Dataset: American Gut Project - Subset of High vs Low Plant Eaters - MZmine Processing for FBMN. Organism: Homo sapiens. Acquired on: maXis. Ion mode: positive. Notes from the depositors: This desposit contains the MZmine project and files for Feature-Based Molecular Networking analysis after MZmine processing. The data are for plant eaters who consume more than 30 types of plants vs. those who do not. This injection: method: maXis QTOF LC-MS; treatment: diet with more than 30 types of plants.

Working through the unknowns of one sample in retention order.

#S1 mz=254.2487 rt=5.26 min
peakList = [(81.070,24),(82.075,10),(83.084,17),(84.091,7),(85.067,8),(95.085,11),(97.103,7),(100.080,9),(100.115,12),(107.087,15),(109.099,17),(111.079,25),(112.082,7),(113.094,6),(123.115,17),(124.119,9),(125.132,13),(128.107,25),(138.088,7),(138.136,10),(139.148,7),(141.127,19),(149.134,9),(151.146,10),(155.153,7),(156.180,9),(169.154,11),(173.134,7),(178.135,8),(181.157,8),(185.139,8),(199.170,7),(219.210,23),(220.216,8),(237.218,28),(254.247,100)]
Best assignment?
Ion formula probably C16H32NO+.

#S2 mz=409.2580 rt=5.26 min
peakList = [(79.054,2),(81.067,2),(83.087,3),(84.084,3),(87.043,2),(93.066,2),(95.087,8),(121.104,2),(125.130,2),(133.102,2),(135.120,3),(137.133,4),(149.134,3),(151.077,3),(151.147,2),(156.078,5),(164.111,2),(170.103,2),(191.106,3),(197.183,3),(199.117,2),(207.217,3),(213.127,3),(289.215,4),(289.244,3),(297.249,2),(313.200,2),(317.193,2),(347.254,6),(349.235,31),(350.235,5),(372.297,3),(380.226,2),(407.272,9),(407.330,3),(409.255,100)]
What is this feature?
Low-mass fragments fit 170.103 C6H12N5O+, 151.147 C11H19+, 137.133 C10H17+, 87.043 C4H7O2+, 79.054 C6H7+. No confident formula. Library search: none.

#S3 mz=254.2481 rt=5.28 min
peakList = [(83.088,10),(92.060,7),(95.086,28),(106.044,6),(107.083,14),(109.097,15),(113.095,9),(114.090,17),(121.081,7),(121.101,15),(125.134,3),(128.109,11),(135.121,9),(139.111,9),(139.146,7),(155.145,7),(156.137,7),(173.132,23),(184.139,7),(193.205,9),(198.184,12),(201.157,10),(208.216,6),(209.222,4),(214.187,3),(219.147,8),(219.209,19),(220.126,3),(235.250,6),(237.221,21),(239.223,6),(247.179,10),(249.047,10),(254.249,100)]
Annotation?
Neutral losses: NH3 to 237.221, C4H8 to 198.184. No confident formula. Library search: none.
